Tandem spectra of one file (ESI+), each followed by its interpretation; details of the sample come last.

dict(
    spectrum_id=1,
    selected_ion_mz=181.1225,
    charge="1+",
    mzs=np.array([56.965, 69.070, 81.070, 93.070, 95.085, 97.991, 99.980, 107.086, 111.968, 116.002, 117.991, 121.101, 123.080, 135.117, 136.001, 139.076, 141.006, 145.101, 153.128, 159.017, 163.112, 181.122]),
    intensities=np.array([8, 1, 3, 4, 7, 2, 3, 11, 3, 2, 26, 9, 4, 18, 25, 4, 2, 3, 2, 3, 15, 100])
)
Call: Ion C11H17O2+, likely [M+H]+ of C11H16O2; structure open. Observed at 3.2 min.
Peaks: m/z 69.070 C5H9+; m/z 81.070 C6H9+; m/z 93.070 C7H9+ (C4H8O2 lost); m/z 95.085 C7H11+ (C4H6O2 lost); m/z 107.086 C8H11+ (C3H6O2 lost); m/z 121.101 C9H13+ (C2H4O2 lost); m/z 123.080 C8H11O+ (C3H6O lost); m/z 135.117 C10H15+ (CH2O2 lost); m/z 139.076 C8H11O2+ (C3H6 lost); m/z 145.101 C11H13+ (2 H2O lost); m/z 153.128 C10H17O+ (CO lost); m/z 163.112 C11H15O+ (H2O lost); m/z 181.122 C11H17O2+ precursor

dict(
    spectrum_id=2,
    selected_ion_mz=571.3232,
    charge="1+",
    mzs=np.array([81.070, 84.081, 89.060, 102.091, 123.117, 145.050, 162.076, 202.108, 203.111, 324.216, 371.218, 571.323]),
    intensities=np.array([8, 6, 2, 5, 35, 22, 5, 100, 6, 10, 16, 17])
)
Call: By mass alone: 123.117 C9H15+, 84.081 C5H10N+, 81.070 C6H9+. Tentative formulas, best first: C28H47N2O10+ 0.10. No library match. Observed at 3.2 min.

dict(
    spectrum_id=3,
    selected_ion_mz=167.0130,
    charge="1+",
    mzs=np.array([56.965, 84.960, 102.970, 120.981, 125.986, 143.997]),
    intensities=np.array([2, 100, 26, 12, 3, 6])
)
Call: Likely inorganic or metal-containing ion. Observed at 3.2 min.

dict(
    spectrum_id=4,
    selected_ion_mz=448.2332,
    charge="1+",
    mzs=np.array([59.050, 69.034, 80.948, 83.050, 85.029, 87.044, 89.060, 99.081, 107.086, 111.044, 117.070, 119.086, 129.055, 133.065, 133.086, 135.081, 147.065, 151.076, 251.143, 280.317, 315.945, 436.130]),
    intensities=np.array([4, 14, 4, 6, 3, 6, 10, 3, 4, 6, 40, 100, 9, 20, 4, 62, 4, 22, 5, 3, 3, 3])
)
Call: Tentative composition C24H34NO7+. Observed at 3.2 min.
Peaks: m/z 69.034 C4H5O+; m/z 83.050 C5H7O+; m/z 87.044 C4H7O2+; m/z 111.044 C6H7O2+; m/z 117.070 C9H9+; m/z 119.086 C9H11+; m/z 129.055 C6H9O3+; m/z 133.065 C9H9O+; m/z 135.081 C9H11O+; m/z 151.076 C9H11O2+; m/z 251.143 C18H19O+

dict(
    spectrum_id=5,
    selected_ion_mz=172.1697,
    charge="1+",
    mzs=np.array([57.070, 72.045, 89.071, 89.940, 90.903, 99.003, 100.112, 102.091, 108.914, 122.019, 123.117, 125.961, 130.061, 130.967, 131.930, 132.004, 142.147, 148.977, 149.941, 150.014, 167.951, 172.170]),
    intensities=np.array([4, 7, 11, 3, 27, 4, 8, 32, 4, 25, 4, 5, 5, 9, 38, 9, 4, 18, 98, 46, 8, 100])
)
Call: Ion C10H22NO+, likely [M+H]+ of C10H21NO; structure open. Some main peaks are unassigned, so the spectrum may be mixed. Observed at 3.2 min.

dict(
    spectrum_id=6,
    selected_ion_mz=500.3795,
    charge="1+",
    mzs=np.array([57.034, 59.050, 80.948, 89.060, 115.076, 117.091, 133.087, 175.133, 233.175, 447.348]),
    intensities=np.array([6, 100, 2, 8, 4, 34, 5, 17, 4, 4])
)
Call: Likely PPG (8), CC(O)COC(C)COC(C)COC(C)COC(C)COC(C)COC(C)COC(C)CO (C24H50O9, [M+NH4]+). Observed at 3.3 min.
Peaks: m/z 57.034 C3H5O+; m/z 59.050 C3H7O+; m/z 89.060 C4H9O2+ (*COC(C)CO); m/z 115.076 C6H11O2+; m/z 117.091 C6H13O2+; m/z 133.087 C6H13O3+; m/z 175.133 C9H19O3+; m/z 233.175 C12H25O4+
Structure candidates for C24H50O9 [M+NH4]+, most likely first: 0.72 PPG (8), CC(O)COC(C)COC(C)COC(C)COC(C)COC(C)COC(C)COC(C)CO; 0.06 CC(O)COC(C)COC(C)COC(C)COCC(C)OCC(C)OCC(C)OCC(C)O; 0.22 something else

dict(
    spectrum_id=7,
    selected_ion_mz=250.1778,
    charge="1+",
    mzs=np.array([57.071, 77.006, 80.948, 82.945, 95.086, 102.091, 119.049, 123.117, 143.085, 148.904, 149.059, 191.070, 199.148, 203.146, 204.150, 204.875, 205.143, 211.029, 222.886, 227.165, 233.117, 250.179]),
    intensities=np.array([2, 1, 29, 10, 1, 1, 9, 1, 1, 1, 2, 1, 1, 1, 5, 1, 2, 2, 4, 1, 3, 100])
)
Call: Ion formula C13H25NNaO2+; adduct and structure open. Another ion of the same compound would help confirm this. Observed at 3.3 min.

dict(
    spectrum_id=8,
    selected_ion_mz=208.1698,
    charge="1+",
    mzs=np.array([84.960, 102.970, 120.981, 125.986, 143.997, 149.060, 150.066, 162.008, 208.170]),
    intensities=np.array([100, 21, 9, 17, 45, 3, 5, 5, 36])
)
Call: Ion formula C13H22NO+; adduct and structure open. Another ion of the same compound would help confirm this. Some main peaks are unassigned, so the spectrum may be mixed. Observed at 3.3 min.

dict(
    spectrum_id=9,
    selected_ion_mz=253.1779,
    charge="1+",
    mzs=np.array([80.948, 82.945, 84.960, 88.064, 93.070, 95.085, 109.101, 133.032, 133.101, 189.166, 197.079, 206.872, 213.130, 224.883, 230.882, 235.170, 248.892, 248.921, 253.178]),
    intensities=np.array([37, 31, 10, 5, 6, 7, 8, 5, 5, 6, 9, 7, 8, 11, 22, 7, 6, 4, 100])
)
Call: Tentative composition C15H25O3+. Another ion of the same compound would help confirm this. Observed at 3.3 min.

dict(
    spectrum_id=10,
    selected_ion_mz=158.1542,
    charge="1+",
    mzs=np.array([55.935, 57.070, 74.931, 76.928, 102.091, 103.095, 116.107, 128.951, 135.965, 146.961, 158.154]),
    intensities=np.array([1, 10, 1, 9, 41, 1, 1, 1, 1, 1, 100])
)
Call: Ion formula C9H20NO+; adduct and structure open. A better scan would help confirm this. Observed at 3.3 min.
Peaks: m/z 57.070 C4H9+; m/z 102.091 C5H12NO+ (C4H8 lost); m/z 158.154 C9H20NO+ precursor

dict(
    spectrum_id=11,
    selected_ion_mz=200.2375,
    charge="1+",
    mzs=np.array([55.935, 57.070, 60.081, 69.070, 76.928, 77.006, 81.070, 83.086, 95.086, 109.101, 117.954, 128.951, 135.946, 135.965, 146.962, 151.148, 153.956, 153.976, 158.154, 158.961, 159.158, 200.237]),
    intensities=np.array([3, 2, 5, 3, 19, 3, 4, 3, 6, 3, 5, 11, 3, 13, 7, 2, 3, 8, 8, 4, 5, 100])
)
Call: Tentative composition C13H30N+. Observed at 3.3 min.

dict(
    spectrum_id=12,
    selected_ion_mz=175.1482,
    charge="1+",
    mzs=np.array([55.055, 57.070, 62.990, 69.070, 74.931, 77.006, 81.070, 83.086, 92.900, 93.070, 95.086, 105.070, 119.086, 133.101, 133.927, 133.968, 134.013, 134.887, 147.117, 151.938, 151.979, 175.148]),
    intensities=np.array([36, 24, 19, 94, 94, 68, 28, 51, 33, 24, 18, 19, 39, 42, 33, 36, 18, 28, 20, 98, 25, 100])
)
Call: Tentative composition C13H19+. Possibly formed in the source. Observed at 3.3 min.

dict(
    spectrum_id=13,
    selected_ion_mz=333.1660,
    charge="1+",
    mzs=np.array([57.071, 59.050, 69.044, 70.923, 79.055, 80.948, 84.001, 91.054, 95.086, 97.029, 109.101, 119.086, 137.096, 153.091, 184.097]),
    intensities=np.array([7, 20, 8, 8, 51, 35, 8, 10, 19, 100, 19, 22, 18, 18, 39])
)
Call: Tentative composition C17H26NaO5+. Another ion of the same compound would help confirm this. Observed at 3.3 min.
Peaks: m/z 57.071 C4H9+; m/z 59.050 C3H7O+; m/z 79.055 C6H7+; m/z 91.054 C7H7+; m/z 95.086 C7H11+; m/z 97.029 C5H5O2+; m/z 109.101 C8H13+; m/z 119.086 C9H11+; m/z 137.096 C9H13O+; m/z 153.091 C9H13O2+

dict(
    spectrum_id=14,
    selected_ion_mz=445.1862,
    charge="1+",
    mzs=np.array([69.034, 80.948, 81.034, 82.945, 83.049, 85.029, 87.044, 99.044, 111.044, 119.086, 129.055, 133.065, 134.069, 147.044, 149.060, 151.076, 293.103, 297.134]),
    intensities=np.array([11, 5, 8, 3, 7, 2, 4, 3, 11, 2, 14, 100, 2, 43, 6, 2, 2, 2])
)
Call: Ion formula C24H29O8+; adduct and structure open. A better scan would help confirm this. Observed at 3.3 min.
Peaks: m/z 69.034 C4H5O+; m/z 81.034 C5H5O+; m/z 83.049 C5H7O+; m/z 87.044 C4H7O2+; m/z 111.044 C6H7O2+; m/z 129.055 C6H9O3+; m/z 133.065 C9H9O+; m/z 147.044 C9H7O2+; m/z 149.060 C9H9O2+

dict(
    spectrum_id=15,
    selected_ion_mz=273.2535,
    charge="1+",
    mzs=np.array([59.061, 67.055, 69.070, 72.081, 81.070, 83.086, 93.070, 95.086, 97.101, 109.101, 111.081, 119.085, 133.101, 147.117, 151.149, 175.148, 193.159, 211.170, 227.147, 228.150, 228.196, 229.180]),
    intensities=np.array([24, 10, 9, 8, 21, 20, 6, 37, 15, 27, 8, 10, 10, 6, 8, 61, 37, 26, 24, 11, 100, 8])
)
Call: Neutral losses: C2H7N to 228.196. By mass alone: 109.101 C8H13+, 97.101 C7H13+, 95.086 C7H11+, 83.086 C6H11+, 81.070 C6H9+, 72.081 C4H10N+, 69.070 C5H9+, 67.055 C5H7+, 59.061 C2H7N2+. No formula scored well. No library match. Observed at 3.3 min.

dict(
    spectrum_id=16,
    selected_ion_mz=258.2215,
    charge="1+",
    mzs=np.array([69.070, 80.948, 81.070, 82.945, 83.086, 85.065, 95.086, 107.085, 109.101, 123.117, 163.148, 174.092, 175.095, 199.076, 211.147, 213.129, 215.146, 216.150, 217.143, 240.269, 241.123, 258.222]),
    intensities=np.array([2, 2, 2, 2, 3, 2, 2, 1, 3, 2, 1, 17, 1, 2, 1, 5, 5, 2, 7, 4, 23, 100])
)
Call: Tentative composition C18H28N+. A better scan would help confirm this. Observed at 3.3 min.

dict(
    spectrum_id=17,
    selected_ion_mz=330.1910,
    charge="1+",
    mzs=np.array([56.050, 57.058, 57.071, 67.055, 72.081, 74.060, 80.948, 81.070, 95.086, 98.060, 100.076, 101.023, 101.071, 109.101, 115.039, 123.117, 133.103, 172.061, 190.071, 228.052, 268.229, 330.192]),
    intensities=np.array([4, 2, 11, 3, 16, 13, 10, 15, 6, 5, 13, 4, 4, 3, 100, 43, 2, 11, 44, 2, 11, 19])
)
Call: Tentative composition C16H28NO6+. Observed at 3.3 min.
Peaks: m/z 57.071 C4H9+; m/z 72.081 C4H10N+; m/z 74.060 C3H8NO+; m/z 81.070 C6H9+; m/z 95.086 C7H11+; m/z 98.060 C5H8NO+; m/z 100.076 C5H10NO+; m/z 101.023 C4H5O3+; m/z 115.039 C5H7O3+; m/z 123.117 C9H15+; m/z 172.061 C7H10NO4+; m/z 190.071 C7H12NO5+; m/z 330.192 C16H28NO6+ precursor

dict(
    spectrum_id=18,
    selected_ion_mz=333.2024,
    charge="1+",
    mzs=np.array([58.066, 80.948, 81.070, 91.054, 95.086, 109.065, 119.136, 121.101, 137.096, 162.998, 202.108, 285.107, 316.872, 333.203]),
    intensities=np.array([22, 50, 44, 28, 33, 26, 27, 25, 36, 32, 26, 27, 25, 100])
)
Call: Tentative composition C18H30NaO4+. A better scan would help confirm this. Observed at 3.3 min.

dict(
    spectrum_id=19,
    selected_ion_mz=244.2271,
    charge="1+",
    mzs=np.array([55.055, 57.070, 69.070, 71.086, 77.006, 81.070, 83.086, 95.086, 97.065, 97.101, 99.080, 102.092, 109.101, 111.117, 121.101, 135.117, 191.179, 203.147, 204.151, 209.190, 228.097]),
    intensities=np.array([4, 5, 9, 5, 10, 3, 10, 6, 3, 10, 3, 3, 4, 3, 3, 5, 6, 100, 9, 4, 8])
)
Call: Ion formula C14H30NO2+; adduct and structure open. Some main peaks are unassigned, so the spectrum may be mixed. Observed at 3.4 min.

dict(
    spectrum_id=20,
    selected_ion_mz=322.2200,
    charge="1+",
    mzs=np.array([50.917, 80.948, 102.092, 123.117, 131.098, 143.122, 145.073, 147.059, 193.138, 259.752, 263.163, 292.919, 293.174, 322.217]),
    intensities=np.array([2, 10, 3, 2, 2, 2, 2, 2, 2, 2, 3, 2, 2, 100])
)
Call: By mass alone: 123.117 C9H15+, 102.092 C5H12NO+. No formula scored well. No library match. Observed at 3.4 min.

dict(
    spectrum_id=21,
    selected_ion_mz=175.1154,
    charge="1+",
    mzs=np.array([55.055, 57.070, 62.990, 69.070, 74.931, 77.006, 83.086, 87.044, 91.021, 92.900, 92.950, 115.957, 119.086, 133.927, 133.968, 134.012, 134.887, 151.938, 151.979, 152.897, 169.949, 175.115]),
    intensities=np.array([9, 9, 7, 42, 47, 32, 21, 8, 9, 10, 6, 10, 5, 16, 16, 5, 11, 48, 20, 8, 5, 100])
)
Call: Tentative composition C9H19OS+. Observed at 3.4 min.

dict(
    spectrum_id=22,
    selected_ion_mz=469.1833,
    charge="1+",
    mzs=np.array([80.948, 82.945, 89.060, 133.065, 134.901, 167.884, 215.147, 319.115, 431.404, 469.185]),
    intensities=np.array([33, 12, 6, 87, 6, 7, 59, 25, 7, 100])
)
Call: Tentative composition C24H30NaO8+. A better scan would help confirm this. Observed at 3.4 min.
Peaks: m/z 89.060 C4H9O2+; m/z 133.065 C9H9O+; m/z 319.115 C15H20NaO6+; m/z 469.185 C24H30NaO8+ precursor

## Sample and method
Source given for the study: environmental samples
MS platform: Q Exactive
Preparation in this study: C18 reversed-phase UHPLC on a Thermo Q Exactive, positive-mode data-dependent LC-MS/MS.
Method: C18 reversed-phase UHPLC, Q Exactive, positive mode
Project: EMP 500 Metabolomics
